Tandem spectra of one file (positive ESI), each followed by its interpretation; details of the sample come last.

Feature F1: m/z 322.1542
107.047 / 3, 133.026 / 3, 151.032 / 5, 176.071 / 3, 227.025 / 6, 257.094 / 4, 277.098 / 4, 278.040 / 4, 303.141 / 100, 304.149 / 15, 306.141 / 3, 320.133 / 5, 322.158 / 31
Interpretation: Ion formula probably C19H20N3O2+. A better scan would help confirm this. Observed at 2.2 min.

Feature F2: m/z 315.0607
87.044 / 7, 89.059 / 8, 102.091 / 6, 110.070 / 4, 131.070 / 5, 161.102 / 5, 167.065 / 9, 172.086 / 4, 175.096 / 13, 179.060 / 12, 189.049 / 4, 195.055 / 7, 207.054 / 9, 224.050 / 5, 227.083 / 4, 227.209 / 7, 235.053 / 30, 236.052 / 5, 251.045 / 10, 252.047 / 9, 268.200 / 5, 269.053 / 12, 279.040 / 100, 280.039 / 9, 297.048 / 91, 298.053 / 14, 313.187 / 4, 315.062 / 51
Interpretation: The ion is C15H11N2O6+. A better scan would help confirm this. Observed at 2.2 min.

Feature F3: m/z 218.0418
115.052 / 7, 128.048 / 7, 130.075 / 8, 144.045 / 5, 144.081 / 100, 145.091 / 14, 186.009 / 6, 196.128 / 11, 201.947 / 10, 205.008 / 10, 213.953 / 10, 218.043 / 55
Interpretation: The ion is C9H9NNaO4+. Another ion of the same compound would help confirm this. Observed at 2.3 min.

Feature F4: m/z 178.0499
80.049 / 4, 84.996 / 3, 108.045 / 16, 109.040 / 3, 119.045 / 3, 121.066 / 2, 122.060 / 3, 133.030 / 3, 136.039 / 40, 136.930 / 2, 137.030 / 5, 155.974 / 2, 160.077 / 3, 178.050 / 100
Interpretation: Likely N-Acetyl Mesalazine, CC(=O)Nc1ccc(O)c(C(=O)O)c1 (C9H9NO4, [M+H-H2O]+). A better scan would help confirm this. Observed at 2.3 min.
Fragment ions: 80.049: C5H6N+ loss of C4H2O3 | 108.045: C6H6NO+ loss of C3H2O2 | 122.060: C7H8NO+ loss of C2O2 | 136.039: C7H6NO2+ loss of C2H2O | 178.050: C9H8NO3+ (precursor)
Possible structures for C9H9NO4 [M+H-H2O]+ (probability): 0.86 N-Acetyl Mesalazine, CC(=O)Nc1ccc(O)c(C(=O)O)c1 | 0.14 not listed

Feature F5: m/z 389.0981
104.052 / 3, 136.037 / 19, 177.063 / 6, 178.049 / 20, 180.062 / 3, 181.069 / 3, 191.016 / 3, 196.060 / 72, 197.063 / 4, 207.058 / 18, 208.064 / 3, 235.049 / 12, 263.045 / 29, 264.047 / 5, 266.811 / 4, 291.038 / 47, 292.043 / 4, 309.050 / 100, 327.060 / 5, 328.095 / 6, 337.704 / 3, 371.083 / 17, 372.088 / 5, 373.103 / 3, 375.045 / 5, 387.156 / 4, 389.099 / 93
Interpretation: Likely formula C18H16N2O8 ([M+H]+, ion C18H17N2O8+). Observed at 2.3 min.
Fragment ions: 178.049: C9H8NO3+ | 196.060: C9H10NO4+ loss of C9H7NO4 | 309.050: C16H9N2O5+ loss of C2H8O3 | 327.060: C16H11N2O6+ loss of C2H6O2 | 389.099: C18H17N2O8+ (precursor)

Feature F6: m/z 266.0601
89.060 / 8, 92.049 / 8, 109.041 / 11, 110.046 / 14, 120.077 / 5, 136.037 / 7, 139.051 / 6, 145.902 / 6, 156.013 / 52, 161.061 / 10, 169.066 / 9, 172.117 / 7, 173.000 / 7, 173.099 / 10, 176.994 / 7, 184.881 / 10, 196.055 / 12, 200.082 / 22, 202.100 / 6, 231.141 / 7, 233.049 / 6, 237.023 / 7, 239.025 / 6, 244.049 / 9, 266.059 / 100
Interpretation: Ion formula probably C11H12N3O3S+. Observed at 2.3 min.

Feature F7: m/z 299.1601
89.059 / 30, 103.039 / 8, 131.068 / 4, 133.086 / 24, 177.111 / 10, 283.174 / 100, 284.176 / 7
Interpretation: Low-mass fragments fit 103.039 C4H7O3+, 89.059 C4H9O2+. Observed at 2.3 min.

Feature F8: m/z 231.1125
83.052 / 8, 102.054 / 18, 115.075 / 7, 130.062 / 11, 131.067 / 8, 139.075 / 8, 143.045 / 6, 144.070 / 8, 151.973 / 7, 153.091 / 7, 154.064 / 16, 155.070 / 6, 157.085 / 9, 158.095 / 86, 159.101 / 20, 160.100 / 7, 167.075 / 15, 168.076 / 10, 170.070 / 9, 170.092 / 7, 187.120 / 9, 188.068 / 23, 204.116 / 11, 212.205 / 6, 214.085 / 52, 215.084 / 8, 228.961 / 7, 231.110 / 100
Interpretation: Mass differences fit NH3 to 214.085. Observed at 2.4 min.

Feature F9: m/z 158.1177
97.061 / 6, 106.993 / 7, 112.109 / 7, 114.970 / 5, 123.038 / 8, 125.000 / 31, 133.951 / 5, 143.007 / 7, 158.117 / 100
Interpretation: Ion formula probably C8H16NO2+. Observed at 2.4 min.

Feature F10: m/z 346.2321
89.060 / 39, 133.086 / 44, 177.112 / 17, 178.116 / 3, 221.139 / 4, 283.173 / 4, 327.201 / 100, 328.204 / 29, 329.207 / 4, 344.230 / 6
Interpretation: Low-mass fragments fit 133.086 C6H13O3+, 89.060 C4H9O2+. Observed at 2.4 min.

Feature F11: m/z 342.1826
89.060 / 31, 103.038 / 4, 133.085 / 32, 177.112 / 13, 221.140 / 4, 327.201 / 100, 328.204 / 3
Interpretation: Likely magnesium adduct ion: MgC18H28N3S+. Observed at 2.5 min.

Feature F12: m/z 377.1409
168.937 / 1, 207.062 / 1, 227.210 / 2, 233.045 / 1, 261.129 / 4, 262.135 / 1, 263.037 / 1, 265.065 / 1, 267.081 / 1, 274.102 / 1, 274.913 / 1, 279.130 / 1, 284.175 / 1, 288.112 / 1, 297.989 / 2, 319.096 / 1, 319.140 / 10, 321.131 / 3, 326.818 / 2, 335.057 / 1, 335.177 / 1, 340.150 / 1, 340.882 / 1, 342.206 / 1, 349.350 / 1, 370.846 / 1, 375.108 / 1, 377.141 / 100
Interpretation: Ion formula probably C14H26NaO10+. A better scan would help confirm this. Observed at 2.5 min.

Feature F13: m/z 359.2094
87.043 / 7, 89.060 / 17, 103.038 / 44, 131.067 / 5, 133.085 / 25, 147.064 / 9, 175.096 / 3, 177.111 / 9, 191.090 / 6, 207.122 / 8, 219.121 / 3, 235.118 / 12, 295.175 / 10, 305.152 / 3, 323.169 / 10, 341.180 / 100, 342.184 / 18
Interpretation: Likely magnesium adduct ion: MgC17H35O4S+. Observed at 2.5 min.

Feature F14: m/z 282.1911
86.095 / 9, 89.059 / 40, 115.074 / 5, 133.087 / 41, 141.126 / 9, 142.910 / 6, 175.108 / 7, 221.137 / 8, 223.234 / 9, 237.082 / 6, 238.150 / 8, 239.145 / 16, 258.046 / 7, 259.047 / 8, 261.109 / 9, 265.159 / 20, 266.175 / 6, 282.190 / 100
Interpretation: The ion is C12H28NO6+. A better scan would help confirm this. Observed at 2.5 min.

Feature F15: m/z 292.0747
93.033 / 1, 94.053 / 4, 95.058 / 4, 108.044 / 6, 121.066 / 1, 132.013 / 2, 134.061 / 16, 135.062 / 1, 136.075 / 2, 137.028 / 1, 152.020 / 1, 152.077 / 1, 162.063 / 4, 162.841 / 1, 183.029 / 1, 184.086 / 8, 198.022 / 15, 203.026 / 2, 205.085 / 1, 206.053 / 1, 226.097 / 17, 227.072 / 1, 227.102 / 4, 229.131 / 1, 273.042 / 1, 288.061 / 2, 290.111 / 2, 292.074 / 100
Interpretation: Likely CC(=O)Nc1ccc(S(=O)(=O)Nc2ccccn2)cc1 (C13H13N3O3S, [M+H]+). Likely class: Benzene and substituted derivatives. Observed at 2.6 min.
Fragment ions: 93.033: C6H5O+ loss of C7H9N3O2S | 94.053: C5H6N2+• | 108.044: C6H6NO+ loss of C7H8N2O2S | 134.061: C8H8NO+ from *c1ccc(NC(C)=O)cc1 | 136.075: C8H10NO+ from *c1ccc(NC(C)=O)cc1 | 184.086: C11H10N3+ loss of C2H4O3S | 198.022: C8H8NO3S+ from *S(=O)(=O)c1ccc(NC(C)=O)cc1 | 203.026: C10H7N2OS+ loss of C3H7NO2 | 205.085: C12H13O3+ loss of CHN3S | 226.097: C13H12N3O+ loss of H2O2S | 292.074: C13H14N3O3S+ (precursor)
Possible structures for C13H13N3O3S [M+H]+ (probability): 0.79 CC(=O)Nc1ccc(S(=O)(=O)Nc2ccccn2)cc1 | 0.21 not listed

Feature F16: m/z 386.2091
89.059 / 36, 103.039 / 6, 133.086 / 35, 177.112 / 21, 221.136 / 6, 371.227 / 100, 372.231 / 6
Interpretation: Likely magnesium adduct ion: MgC13H34N2O9+. A better scan would help confirm this. Observed at 2.6 min.

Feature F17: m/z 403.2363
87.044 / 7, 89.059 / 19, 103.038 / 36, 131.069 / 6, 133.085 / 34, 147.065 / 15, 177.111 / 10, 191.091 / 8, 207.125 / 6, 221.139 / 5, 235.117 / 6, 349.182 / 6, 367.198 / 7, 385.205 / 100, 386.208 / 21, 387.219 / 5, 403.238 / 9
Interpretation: Likely magnesium adduct ion: MgC14H36N4O6Na+. Observed at 2.6 min.

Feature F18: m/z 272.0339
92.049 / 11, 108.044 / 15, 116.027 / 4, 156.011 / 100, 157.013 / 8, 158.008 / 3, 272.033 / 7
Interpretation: Tentatively sulfamethizole, Cc1nnc(NS(=O)(=O)c2ccc(N)cc2)s1 (C9H10N4O2S2, [M+H]+). What was isolated is the M+1 isotope of that ion. Observed at 2.7 min.

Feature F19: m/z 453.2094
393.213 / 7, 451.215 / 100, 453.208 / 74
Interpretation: Ion formula probably C21H34NaO9+. Observed at 2.7 min.

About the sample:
Organism or sample type: Homo sapiens
MS platform: maXis impact HD
Study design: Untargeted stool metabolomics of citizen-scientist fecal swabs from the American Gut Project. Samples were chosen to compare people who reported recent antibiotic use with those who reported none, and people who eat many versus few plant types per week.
Material: stool (fecal swab)
Method: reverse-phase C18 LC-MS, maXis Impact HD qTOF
Extract: 90% ethanol-water
Data set: American Gut Phase 1 - Metabolomics
Keywords: human, stool, fecal, metabolome
